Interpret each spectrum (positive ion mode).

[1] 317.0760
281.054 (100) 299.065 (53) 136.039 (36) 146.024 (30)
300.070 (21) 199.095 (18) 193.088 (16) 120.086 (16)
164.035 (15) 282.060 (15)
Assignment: Losses from the precursor: H2O to 299.065, 2 H2O to 281.054. Retention time: 181 s.

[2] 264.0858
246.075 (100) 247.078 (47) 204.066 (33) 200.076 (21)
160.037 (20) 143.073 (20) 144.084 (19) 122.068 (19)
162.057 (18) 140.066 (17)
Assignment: Tentative composition C13H14NO5+. Some main peaks are unassigned, so the spectrum may be mixed. Retention time: 186 s.

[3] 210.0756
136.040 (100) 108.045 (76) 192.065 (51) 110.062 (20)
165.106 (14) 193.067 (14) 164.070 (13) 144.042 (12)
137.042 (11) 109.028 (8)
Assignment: [M+H]+ of C10H11NO4, probably 2-hydroxy-5-(propanoylamino)benzoic acid, CCC(=O)Nc1ccc(O)c(C(=O)O)c1. Likely class: Benzene and substituted derivatives. (p = 0.73). Retention time: 193 s.
Assigned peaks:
- 192.065 C10H10NO3+ (loss of H2O)
- 164.070 C9H10NO2+ (loss of CH2O2)
- 136.040 C7H6NO2+ (loss of C3H6O2)
- 109.028 C6H5O2+ (loss of C4H7NO2)
- 108.045 C6H6NO+ (loss of C4H6O3)
Candidates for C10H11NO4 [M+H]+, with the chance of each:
- 2-hydroxy-5-(propanoylamino)benzoic acid, CCC(=O)Nc1ccc(O)c(C(=O)O)c1: 0.73
- other: 0.27

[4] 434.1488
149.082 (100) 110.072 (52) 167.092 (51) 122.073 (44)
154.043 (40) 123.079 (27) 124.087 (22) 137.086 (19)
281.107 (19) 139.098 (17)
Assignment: No confident match or formula. Retention time: 195 s.

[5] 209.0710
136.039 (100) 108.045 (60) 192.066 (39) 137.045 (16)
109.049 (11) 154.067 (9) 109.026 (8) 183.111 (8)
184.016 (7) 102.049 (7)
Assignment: Tentative composition C13H9N2O+. This scan alone may not settle the call. Some main peaks are unassigned, so the spectrum may be mixed. Retention time: 198 s.

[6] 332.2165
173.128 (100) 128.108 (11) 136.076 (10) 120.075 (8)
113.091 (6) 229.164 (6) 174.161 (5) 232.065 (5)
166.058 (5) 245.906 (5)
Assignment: Ion C15H30N3O5+, likely [M+H]+ of C15H29N3O5; structure open. This scan alone may not settle the call. (p = 0.90). Retention time: 204 s.
Assigned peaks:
- 173.128 C8H17N2O2+ (loss of C7H13NO3)
- 136.076 C8H10NO+ (loss of C7H20N2O4)
- 128.108 C7H14NO+

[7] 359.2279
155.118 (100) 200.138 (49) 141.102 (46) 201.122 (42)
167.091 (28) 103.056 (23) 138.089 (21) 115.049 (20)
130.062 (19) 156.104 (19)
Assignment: Tentatively Asn-Ile-Leu, CCC(C)C(NC(=O)C(N)CC(N)=O)C(=O)NC(CC(C)C)C(=O)O or a related isomer (C16H30N4O5, [M+H]+). This scan alone may not settle the call. (p = 0.51). Retention time: 205 s.
Assigned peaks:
- 201.122 C9H17N2O3+ (loss of C7H14N2O2)
- 200.138 C9H18N3O2+ (loss of C7H13NO3)
- 167.091 C6H15O5+ (loss of C10H16N4)
- 155.118 C8H15N2O+
- 141.102 C7H13N2O+

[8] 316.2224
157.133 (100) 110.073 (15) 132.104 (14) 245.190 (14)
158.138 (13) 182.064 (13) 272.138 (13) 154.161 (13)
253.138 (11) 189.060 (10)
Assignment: Ion C15H30N3O4+, likely [M+H]+ of C15H29N3O4; structure open. This scan alone may not settle the call. (p = 0.73). Retention time: 209 s.
Assigned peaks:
- 157.133 C8H17N2O+ (loss of C7H13NO3)
Candidates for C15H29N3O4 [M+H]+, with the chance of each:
- Ala-Ile-Ile, CCC(C)C(NC(=O)C(NC(=O)C(C)N)C(C)CC)C(=O)O: 0.10
- Leu-Ala-Leu, CC(C)CC(N)C(=O)NC(C)C(=O)NC(CC(C)C)C(=O)O: 0.09
- Ala-Leu-Leu, CC(C)CC(NC(=O)C(CC(C)C)NC(=O)C(C)N)C(=O)O: 0.09
- Ala-Leu-Ile, CCC(C)C(NC(=O)C(CC(C)C)NC(=O)C(C)N)C(=O)O: 0.07
- Ala-Ile-Leu, CCC(C)C(NC(=O)C(C)N)C(=O)NC(CC(C)C)C(=O)O: 0.05
- other: 0.60

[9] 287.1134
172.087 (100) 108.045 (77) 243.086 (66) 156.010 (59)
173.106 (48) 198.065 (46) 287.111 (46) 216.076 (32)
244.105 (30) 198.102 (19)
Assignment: Tentatively 10-(2-hydroxyethyl)-7,8-dimethylbenzo[g]pteridine-2,4-dione, Cc1cc2nc3c(=O)[nH]c(=O)nc-3n(CCO)c2cc1C (C14H14N4O3, [M+H]+). Likely class: Pteridines and derivatives. (p = 0.56). Retention time: 214 s.
Assigned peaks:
- 287.111 C14H15N4O3+ (precursor)
- 216.076 C11H10N3O2+ (loss of C3H5NO)
- 198.102 C12H12N3+ (loss of C2H3NO3)
- 198.065 C11H8N3O+ (loss of C3H7NO2)
- 172.087 C10H10N3+ (loss of C4H5NO3)
- 108.045 C6H6NO+ (loss of C8H9N3O2)
Candidates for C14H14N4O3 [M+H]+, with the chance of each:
- 10-(2-hydroxyethyl)-7,8-dimethylbenzo[g]pteridine-2,4-dione, Cc1cc2nc3c(=O)[nH]c(=O)nc-3n(CCO)c2cc1C: 0.56
- other: 0.44

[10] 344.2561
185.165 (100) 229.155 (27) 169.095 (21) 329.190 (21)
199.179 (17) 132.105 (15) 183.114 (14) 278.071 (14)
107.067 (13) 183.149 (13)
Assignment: Composition C17H34N3O4+; not identified further. This scan alone may not settle the call. Some main peaks are unassigned, so the spectrum may be mixed. Retention time: 223 s.

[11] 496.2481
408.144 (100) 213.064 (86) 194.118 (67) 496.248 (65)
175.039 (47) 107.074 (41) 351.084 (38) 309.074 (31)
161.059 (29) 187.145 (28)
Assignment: Ion C27H34N3O6+, likely [M+H]+ of C27H33N3O6; structure open. This scan alone may not settle the call. (p = 0.83). Retention time: 225 s.
Assigned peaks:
- 496.248 C27H34N3O6+ (precursor)
- 408.144 C23H22NO6+ (loss of C4H12N2)
- 351.084 C20H15O6+ (loss of C7H19N3)
- 213.064 C12H9N2O2+
- 194.118 C11H16NO2+
- 187.145 C9H19N2O2+
- 175.039 C10H7O3+
- 161.059 C10H9O2+
Candidates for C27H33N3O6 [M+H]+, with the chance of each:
- COc1ccc2cc1Oc1cc(cc(OC)c1O)C=CC(=O)NCCCCNCCCNC(=O)C=C2: 0.06
- COc1cc2ccc1Oc1cc(cc(OC)c1O)C=CC(=O)NCCCCNCCCNC(=O)C=C2 (in silico): 0.04
- COc1c2ccc(c1OC)Oc1cc(ccc1O)C=CC(=O)NCCCNCCCCNC(=O)C=C2: 0.03
- other: 0.87

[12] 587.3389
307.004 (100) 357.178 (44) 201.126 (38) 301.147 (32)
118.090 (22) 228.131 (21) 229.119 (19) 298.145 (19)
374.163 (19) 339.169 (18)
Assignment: Ion C26H47N6O9+, likely [M+H]+ of C26H46N6O9; structure open. This scan alone may not settle the call. (p = 0.91). Retention time: 225 s.
Assigned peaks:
- 357.178 C15H25N4O6+
- 339.169 C15H23N4O5+
- 298.145 C18H20NO3+
- 228.131 C5H18N5O5+

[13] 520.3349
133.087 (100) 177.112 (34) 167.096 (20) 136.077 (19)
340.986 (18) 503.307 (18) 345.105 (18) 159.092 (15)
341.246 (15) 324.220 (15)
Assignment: Tentative composition C22H50NO12+. This scan alone may not settle the call. Some main peaks are unassigned, so the spectrum may be mixed. Retention time: 228 s.

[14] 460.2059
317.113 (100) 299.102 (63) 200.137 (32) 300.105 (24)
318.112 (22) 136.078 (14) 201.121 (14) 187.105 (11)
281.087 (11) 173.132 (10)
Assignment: Tentative composition C23H30N3O7+. This scan alone may not settle the call. (p = 0.70). Retention time: 238 s.
Assigned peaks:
- 318.112 C20H16NO3+ (loss of C3H14N2O4)
- 317.113 C16H17N2O5+ (loss of C7H13NO2)
- 299.102 C16H15N2O4+ (loss of C7H15NO3)
- 173.132 C13H17+

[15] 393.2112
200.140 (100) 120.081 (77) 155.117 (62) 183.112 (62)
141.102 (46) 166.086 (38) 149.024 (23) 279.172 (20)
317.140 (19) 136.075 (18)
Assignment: Tentative composition C19H29N4O5+. (p = 0.57). Retention time: 240 s.
Assigned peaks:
- 279.172 C15H23N2O3+ (loss of C4H6N2O2)
- 200.140 C9H18N3O2+ (loss of C10H11NO3)
- 183.112 C9H15N2O2+
- 166.086 C9H12NO2+
- 155.117 C8H15N2O+
- 149.024 C8H5O3+
- 141.102 C7H13N2O+
- 136.075 C8H10NO+
- 120.081 C8H10N+
Candidates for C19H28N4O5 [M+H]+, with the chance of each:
- Asn-Leu-Phe, CC(C)CC(NC(=O)C(N)CC(N)=O)C(=O)NC(Cc1ccccc1)C(=O)O: 0.14
- Leu-Asn-Phe, CC(C)CC(N)C(=O)NC(CC(N)=O)C(=O)NC(Cc1ccccc1)C(=O)O: 0.07
- Gln-Val-Phe, CC(C)C(NC(=O)C(N)CCC(N)=O)C(=O)NC(Cc1ccccc1)C(=O)O: 0.05
- Asn-Ile-Phe, CCC(C)C(NC(=O)C(N)CC(N)=O)C(=O)NC(Cc1ccccc1)C(=O)O: 0.04
- other: 0.70

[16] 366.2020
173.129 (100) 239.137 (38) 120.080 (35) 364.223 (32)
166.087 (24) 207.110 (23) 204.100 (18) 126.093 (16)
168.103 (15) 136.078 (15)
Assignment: Tentative composition C18H28N3O5+. (p = 0.80). Retention time: 240 s.
Assigned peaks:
- 173.129 C8H17N2O2+ (loss of C10H11NO3)
- 168.103 C9H14NO2+ (loss of C9H14N2O3)
- 166.087 C9H12NO2+
- 120.080 C8H10N+
Candidates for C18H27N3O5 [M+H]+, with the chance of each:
- Ser-Leu-Phe, CC(C)CC(NC(=O)C(N)CO)C(=O)NC(Cc1ccccc1)C(=O)O: 0.10
- Thr-Val-Phe, CC(C)C(NC(=O)C(N)C(C)O)C(=O)NC(Cc1ccccc1)C(=O)O: 0.06
- Leu-Ser-Phe, CC(C)CC(N)C(=O)NC(CO)C(=O)NC(Cc1ccccc1)C(=O)O: 0.06
- Ser-Ile-Phe, CCC(C)C(NC(=O)C(N)CO)C(=O)NC(Cc1ccccc1)C(=O)O: 0.04
- other: 0.74

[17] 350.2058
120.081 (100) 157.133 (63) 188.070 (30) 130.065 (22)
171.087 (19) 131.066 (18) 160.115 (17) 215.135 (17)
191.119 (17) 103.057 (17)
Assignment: Tentative composition C18H28N3O4+. Retention time: 243 s.

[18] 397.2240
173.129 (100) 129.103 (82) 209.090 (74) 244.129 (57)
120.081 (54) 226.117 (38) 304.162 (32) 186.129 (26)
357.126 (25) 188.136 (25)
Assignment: Fragments with one fitting formula: 120.081 C8H10N+. Possible markers: 120.081 (phenylalanine immonium). Retention time: 245 s.

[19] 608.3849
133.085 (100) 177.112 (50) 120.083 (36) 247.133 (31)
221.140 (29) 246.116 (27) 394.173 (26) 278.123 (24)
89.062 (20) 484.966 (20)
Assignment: Tentative composition C26H58NO14+. Retention time: 246 s.

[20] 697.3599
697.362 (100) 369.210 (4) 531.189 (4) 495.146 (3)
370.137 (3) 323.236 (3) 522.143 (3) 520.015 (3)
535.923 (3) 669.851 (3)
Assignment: Tentative composition C30H58NaO16+. Another ion of the same compound would help confirm this. Retention time: 251 s.

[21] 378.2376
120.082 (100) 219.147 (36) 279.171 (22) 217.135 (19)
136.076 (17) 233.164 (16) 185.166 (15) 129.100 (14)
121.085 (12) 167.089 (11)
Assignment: Composition C20H32N3O4+; not identified further. This scan alone may not settle the call. Retention time: 251 s.

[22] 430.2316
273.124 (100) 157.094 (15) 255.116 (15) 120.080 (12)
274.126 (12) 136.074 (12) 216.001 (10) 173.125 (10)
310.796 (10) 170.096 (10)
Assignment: Tentative composition C23H32N3O5+. This scan alone may not settle the call. (p = 0.77). Retention time: 251 s.
Assigned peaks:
- 273.124 C15H17N2O3+ (loss of C8H15NO2)
- 255.116 C20H15+ (loss of C3H17N3O5)
- 170.096 C12H12N+
- 136.074 C8H10NO+
- 120.080 C8H10N+

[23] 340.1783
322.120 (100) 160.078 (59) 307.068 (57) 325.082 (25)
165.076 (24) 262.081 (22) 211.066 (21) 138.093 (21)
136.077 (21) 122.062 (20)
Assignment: Not annotated. Retention time: 255 s.

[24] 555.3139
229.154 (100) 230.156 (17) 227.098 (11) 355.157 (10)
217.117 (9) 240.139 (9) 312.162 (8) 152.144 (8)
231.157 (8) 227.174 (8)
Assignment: Fragments with one fitting formula: 152.144 C10H18N+. Retention time: 255 s.

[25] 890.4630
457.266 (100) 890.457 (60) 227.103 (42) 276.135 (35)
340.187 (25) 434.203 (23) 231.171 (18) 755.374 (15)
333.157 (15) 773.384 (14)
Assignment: Ion C41H64N9O13+, likely [M+H]+ of C41H63N9O13; structure open. (p = 0.79). Retention time: 256 s.
Assigned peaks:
- 890.457 C41H64N9O13+ (precursor)
- 276.135 C14H18N3O3+
- 231.171 C11H23N2O3+

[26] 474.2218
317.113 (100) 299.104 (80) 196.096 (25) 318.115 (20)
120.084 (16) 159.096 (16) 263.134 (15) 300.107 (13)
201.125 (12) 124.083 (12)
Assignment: Tentative composition C24H32N3O7+. This scan alone may not settle the call. (p = 0.90). Retention time: 263 s.
Assigned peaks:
- 317.113 C16H17N2O5+ (loss of C8H15NO2)
- 299.104 C16H15N2O4+ (loss of C8H17NO3)
- 196.096 C10H14NO3+

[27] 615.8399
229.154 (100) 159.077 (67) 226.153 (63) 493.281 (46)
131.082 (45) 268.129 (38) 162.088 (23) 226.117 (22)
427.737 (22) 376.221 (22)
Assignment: No annotation. Retention time: 267 s.

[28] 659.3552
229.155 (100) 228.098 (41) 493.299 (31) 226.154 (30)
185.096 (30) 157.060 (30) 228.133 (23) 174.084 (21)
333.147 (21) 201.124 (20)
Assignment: Unknown. Retention time: 267 s.

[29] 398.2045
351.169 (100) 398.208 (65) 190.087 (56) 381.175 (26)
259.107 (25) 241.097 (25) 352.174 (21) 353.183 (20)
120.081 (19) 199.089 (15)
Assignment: Tentative composition C22H28N3O4+. This scan alone may not settle the call. (p = 0.79). Retention time: 269 s.
Assigned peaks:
- 398.208 C22H28N3O4+ (precursor)
- 351.169 C21H23N2O3+ (loss of CH5NO)
- 259.107 C14H15N2O3+ (loss of C8H13NO)
- 241.097 C14H13N2O2+ (loss of C8H15NO2)
- 190.087 C11H12NO2+
- 120.081 C8H10N+

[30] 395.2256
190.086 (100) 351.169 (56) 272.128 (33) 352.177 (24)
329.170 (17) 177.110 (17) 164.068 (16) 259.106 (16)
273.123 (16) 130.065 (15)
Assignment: Unassigned. Retention time: 272 s.

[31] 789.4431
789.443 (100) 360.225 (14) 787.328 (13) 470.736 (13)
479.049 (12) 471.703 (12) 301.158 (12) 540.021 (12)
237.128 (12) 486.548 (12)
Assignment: Tentative composition C34H70NaO18+. Another ion of the same compound would help confirm this. Some main peaks are unassigned, so the spectrum may be mixed. Retention time: 272 s.

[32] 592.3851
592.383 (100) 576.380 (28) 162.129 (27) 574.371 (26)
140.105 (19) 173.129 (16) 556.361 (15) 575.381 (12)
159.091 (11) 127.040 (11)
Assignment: Fragments with one fitting formula: 162.129 C11H16N+. Retention time: 273 s.

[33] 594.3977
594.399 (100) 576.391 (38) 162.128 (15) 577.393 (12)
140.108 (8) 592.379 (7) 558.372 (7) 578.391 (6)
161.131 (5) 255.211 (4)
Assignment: Ion C33H56NO8+, likely [M+H]+ of C33H55NO8; structure open. Likely class: Steroids and steroid derivatives. This scan alone may not settle the call. (p = 0.86). Retention time: 276 s.
Assigned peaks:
- 594.399 C33H56NO8+ (precursor)
- 576.391 C33H54NO7+ (loss of H2O)
- 255.211 C19H27+
- 162.128 C11H16N+
- 140.108 C8H14NO+

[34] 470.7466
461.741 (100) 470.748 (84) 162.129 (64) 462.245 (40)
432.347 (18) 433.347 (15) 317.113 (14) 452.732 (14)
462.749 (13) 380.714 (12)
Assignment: Fragments with one fitting formula: 162.129 C11H16N+. Retention time: 277 s.

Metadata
Species: Homo sapiens
MS platform: maXis
Study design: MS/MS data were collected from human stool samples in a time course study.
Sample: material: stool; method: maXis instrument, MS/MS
Project: Human Stool Study from Human Stool
